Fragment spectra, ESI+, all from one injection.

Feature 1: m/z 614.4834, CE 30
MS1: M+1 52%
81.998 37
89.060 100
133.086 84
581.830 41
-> Likely formula C31H64O10 ([M+NH4]+, ion C31H68NO10+). It comes off at 727 s.
Chance of each structure for C31H64O10 [M+NH4]+: CCCCCCCCCCCCCOCCOCCOCCOCCOCCOCCOCCOCCOCCO 26% | CCCCCCCOCCOCCOCCOCCOCCOCCOCCOCCOCCOCCCCCC 3% | none of these 71%
Assigned peaks: 89.060 C4H9O2+ | 133.086 C6H13O3+

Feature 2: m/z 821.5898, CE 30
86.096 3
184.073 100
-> Tentative composition C47H83NO8P+. It comes off at 727 s.

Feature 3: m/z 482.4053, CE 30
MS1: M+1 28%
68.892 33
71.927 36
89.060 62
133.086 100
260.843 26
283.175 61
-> [M+NH4]+ of C25H52O7; a weak lead is CCCCCCCCCCCCCOCCOCCOCCOCCOCCOCCO or something close to it. It comes off at 728 s.
Chance of each structure for C25H52O7 [M+NH4]+: CCCCCCCCCCCCCOCCOCCOCCOCCOCCOCCO 43% | none of these 57%
Assigned peaks: 283.175 C12H27O7+ loss of C13H29N

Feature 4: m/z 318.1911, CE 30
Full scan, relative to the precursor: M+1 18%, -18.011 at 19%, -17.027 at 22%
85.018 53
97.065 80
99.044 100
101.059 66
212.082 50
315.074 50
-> Composition C15H28NO6+; not identified further. This scan alone may not settle the call. It comes off at 730 s.
Assigned peaks: 97.065 C6H9O+ | 99.044 C5H7O2+ | 101.059 C5H9O2+

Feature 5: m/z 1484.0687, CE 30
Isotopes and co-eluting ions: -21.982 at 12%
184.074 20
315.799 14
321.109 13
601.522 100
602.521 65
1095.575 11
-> Composition C82H153N2O16P2+; not identified further. This ion alone may not settle the call. Much of the strong signal is not assigned to this ion. It comes off at 730 s.

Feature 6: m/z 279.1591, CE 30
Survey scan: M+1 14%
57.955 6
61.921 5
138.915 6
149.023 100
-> Tentative composition C16H23O4+. It comes off at 730 s.
Chance of each structure for C16H22O4 [M+H]+: Dibutyl phthalate, CCCCOC(=O)c1ccccc1C(=O)OCCCC 26% | Octyl hydrogen phthalate, CCCCCCCCOC(=O)c1ccccc1C(=O)O 5% | Diisobutyl phthalate, CC(C)COC(=O)c1ccccc1C(=O)OCC(C)C 5% | none of these 64%
Assigned peaks: 149.023 C8H5O3+ loss of C8H18O

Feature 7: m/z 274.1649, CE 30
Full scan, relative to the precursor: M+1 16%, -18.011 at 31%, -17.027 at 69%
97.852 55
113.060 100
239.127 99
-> Composition C13H24NO5+; not identified further. This scan alone may not settle the call. It comes off at 731 s.
Assigned peaks: 113.060 C6H9O2+ loss of C7H15NO3 | 239.127 C13H19O4+ loss of H2O + NH3

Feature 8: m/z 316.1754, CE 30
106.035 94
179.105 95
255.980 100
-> Tentative composition C15H26NO6+. This scan alone may not settle the call. The spectrum may be mixed. It comes off at 731 s.

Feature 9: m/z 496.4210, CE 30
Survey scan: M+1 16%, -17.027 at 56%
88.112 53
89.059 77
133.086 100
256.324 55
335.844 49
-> Tentative composition C26H58NO7+. This scan alone may not settle the call. It comes off at 732 s.

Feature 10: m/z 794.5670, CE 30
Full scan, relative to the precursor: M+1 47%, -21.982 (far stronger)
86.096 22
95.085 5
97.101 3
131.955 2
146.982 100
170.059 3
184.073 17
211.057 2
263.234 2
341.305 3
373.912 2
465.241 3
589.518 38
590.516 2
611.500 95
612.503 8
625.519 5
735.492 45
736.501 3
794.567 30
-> Tentative composition C43H82NNaO8P+. Likely class: Glycerophospholipids. It comes off at 733 s.
Assigned peaks: 86.096 C5H12N+ | 95.085 C7H11+ | 146.982 C2H5NaO4P+ | 589.518 C38H69O4+ | 625.519 C41H69O4+ loss of C2H13NNaO4P | 735.492 C40H73NaO8P+ loss of C3H9N | 794.567 precursor

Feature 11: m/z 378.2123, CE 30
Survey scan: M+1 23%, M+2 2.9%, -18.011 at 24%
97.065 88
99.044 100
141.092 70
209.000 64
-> Tentative composition C17H32NO8+. This scan alone may not settle the call. It comes off at 733 s.
Assigned peaks: 97.065 C6H9O+ | 99.044 C5H7O2+

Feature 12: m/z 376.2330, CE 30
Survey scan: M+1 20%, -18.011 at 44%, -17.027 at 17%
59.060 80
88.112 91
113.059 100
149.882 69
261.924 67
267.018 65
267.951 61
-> Tentative composition C18H34NO7+. This scan alone may not settle the call. Much of the strong signal is not assigned to this ion. It comes off at 733 s.

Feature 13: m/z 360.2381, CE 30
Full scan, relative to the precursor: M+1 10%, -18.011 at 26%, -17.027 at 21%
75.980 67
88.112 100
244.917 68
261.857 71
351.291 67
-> Tentative composition C18H34NO6+. This ion alone may not settle the call. Much of the strong signal is not assigned to this ion. It comes off at 733 s.

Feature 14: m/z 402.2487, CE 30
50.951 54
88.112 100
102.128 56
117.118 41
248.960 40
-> Tentative composition C20H36NO7+. This ion alone may not settle the call. The spectrum may be mixed. It comes off at 733 s.
Assigned peaks: 88.112 C5H14N+ | 102.128 C6H16N+

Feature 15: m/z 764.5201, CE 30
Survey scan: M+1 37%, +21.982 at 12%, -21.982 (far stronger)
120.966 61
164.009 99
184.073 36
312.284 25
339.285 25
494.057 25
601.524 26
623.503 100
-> Tentative composition C41H76NNaO8P+. This scan alone may not settle the call. It comes off at 735 s.
Assigned peaks: 164.009 C2H8NNaO4P+ | 623.503 C37H70NO4P+•

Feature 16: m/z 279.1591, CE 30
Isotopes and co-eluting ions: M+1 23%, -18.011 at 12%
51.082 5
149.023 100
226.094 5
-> Tentative composition C16H23O4+. It comes off at 736 s.
Chance of each structure for C16H22O4 [M+H]+: Dibutyl phthalate, CCCCOC(=O)c1ccccc1C(=O)OCCCC 26% | Diisobutyl phthalate, CC(C)COC(=O)c1ccccc1C(=O)OCC(C)C 5% | Octyl hydrogen phthalate, CCCCCCCCOC(=O)c1ccccc1C(=O)O 4% | none of these 65%
Assigned peaks: 149.023 C8H5O3+ loss of C8H18O

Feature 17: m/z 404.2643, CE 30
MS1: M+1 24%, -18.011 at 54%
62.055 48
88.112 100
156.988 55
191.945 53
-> Tentative composition C20H38NO7+. This ion alone may not settle the call. Much of the strong signal is not assigned to this ion. It comes off at 736 s.

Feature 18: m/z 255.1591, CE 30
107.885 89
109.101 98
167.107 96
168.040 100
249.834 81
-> Tentative composition C14H23O4+. This ion alone may not settle the call. The spectrum may be mixed. It comes off at 736 s.

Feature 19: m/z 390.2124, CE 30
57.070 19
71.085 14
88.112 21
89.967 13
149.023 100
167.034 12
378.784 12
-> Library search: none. No formula scored well. By mass alone: 88.112 C5H14N+, 71.085 C5H11+, 57.070 C4H9+. The spectrum may be mixed. It comes off at 736 s.

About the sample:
Organism or sample type: Caenorhabditis elegans
Mass spectrometer: Thermo Orbitrap ID-X Tribrid
Method: positive mode lipidomics, C18
Time: day 1 adult
Material: whole worms (day 1 adults)
Medium: NGM plates with OP50, 51 mM NaCl
Genotype: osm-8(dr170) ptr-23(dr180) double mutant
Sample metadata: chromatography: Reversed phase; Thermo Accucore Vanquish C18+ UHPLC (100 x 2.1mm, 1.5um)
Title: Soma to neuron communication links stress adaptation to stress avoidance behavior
